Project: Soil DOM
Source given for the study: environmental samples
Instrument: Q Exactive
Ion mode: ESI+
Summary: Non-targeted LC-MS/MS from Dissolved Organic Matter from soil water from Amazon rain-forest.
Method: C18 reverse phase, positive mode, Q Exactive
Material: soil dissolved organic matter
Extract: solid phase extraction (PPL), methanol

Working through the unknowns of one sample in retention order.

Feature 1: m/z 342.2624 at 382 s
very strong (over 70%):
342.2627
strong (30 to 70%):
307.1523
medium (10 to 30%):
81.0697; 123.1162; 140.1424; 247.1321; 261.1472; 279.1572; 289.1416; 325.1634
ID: Ion formula C19H36NO4+; adduct and structure open. This scan alone may not settle the call.

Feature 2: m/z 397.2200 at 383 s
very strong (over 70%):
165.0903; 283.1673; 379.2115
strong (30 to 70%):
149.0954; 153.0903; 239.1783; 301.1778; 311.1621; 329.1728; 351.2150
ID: C21H33O7+; most likely C21H32O7 as [M+H]+. No structure assigned.
Peaks:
  149.0954 C10H13O+
  153.0903 C9H13O2+
  165.0903 C10H13O2+
  239.1783 C18H23+
  283.1673 C19H23O2+
  301.1778 C19H25O3+ (C2H8O4 lost)
  311.1621 C20H23O3+ (CH10O4 lost)
  329.1728 C20H25O4+ (CH8O3 lost)
  351.2150 C20H31O5+ (CH2O2 lost)

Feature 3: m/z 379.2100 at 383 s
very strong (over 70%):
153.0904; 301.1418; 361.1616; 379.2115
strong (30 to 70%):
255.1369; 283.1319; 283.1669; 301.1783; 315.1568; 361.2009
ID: Tentative composition C21H31O6+.
Peaks:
  153.0904 C9H13O2+
  283.1319 C18H19O3+ (C3H12O3 lost)
  301.1418 C18H21O4+ (C3H10O2 lost)
  301.1783 C19H25O3+ (C2H6O3 lost)
  315.1568 C19H23O4+ (C2H8O2 lost)
  379.2115 precursor

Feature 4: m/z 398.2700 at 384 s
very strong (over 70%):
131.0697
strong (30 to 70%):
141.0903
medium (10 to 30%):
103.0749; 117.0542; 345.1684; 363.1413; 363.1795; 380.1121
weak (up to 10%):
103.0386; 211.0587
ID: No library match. Ranked ion formulas (unconfirmed): C22H40NO3S+ (score 0.40, explains 43%). By mass alone: 141.0903 C8H13O2+, 131.0697 C6H11O3+, 117.0542 C5H9O3+, 103.0749 C5H11O2+, 103.0386 C4H7O3+.

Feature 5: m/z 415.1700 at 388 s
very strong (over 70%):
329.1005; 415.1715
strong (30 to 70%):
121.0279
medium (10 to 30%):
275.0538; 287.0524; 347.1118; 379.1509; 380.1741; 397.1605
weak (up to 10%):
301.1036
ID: Tentative composition C21H28NaO7+.
Peaks:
  121.0279 C7H5O2+
  275.0538 C14H11O6+
  287.0524 C13H12NaO6+
  301.1036 C15H18NaO5+
  397.1605 C21H26NaO6+ (H2O lost)
  415.1715 precursor

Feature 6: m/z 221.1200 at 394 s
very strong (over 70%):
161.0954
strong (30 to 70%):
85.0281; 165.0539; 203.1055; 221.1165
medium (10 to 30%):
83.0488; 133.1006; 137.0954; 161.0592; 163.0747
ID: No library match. No confident formula.

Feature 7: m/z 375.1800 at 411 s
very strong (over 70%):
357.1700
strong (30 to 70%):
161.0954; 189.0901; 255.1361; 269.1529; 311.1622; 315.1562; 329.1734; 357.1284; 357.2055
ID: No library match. No confident formula. Neutral losses: H2O to 357.1700.

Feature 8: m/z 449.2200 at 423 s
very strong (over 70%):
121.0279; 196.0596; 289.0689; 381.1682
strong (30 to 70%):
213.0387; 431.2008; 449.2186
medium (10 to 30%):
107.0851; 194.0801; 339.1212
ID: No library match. No confident formula. By mass alone: 107.0851 C8H11+.

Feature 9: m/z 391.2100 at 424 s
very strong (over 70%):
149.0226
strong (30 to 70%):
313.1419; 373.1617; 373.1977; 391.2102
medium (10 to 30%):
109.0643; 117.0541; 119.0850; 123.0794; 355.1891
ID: Tentatively Neoquassin, COC1=CC(C)C2CC3OC(O)CC4C(C)=C(OC)C(=O)C(C2(C)C1=O)C34C (C22H30O6, [M+H]+).
Structure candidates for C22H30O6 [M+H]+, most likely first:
  61% Neoquassin, COC1=CC(C)C2CC3OC(O)CC4C(C)=C(OC)C(=O)C(C2(C)C1=O)C34C
  6% Mangiterpene A, C=C1C2CCC(C)(O)C2CC23C(=O)C4(O)COC(C4)C2(O)OC(C=C(C)C)C13
  4% COC1=CC(C)C2CC(O)C3(C)C(CC=O)C(C)=C(OC)C(=O)C3C2(C)C1=O
  29% other
Peaks:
  109.0643 C7H9O+
  117.0541 C5H9O3+
  119.0850 C9H11+
  123.0794 C8H11O+
  149.0226 C8H5O3+
  313.1419 C19H21O4+ (C3H10O2 lost)
  355.1891 C22H27O4+ (2 H2O lost)
  391.2102 precursor

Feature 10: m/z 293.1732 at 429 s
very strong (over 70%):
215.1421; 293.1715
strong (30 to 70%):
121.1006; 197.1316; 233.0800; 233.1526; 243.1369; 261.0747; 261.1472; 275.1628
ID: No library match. No confident formula. Neutral losses: H2O to 275.1628, CH4O to 261.1472, C2H4O2 to 233.1526. By mass alone: 121.1006 C9H13+.

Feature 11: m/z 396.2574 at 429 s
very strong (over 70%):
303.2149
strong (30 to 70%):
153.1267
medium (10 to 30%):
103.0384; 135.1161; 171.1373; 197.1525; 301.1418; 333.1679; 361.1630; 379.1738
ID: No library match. Ranked ion formulas (unconfirmed): C18H38NO8+ (score 0.31, explains 64%). By mass alone: 171.1373 C10H19O2+, 153.1267 C10H17O+, 135.1161 C10H15+, 103.0384 C4H7O3+.

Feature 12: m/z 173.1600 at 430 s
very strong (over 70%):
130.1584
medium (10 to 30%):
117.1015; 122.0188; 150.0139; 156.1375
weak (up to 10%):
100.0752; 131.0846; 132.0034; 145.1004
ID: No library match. No confident formula.

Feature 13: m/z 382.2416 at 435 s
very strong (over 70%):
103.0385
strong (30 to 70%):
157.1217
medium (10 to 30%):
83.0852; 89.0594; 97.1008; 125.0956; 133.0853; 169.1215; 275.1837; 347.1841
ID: Tentative composition C17H36NO8+.
Peaks:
  83.0852 C6H11+
  89.0594 C4H9O2+
  97.1008 C7H13+
  103.0385 C4H7O3+
  125.0956 C8H13O+
  133.0853 C6H13O3+
  157.1217 C9H17O2+
  169.1215 C10H17O2+
  275.1837 C14H27O5+

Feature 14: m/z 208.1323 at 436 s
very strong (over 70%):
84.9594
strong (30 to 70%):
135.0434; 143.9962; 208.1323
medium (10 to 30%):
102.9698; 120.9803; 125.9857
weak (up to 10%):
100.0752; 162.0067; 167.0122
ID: Tentative composition C12H18NO2+. This spectrum alone may not be enough to confirm it. Some main peaks are unassigned, so the spectrum may be mixed.

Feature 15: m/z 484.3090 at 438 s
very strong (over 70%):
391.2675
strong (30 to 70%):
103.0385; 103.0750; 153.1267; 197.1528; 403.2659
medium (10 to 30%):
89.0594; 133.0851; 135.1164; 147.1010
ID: C22H46NO10+; most likely C22H42O10 as [M+NH4]+. No structure assigned.
Peaks:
  89.0594 C4H9O2+
  103.0385 C4H7O3+
  103.0750 C5H11O2+
  133.0851 C6H13O3+
  135.1164 C10H15+
  147.1010 C7H15O3+
  153.1267 C10H17O+
  197.1528 C12H21O2+
  391.2675 C20H39O7+ (C2H7NO3 lost)
  403.2659 C21H39O7+ (CH7NO3 lost)
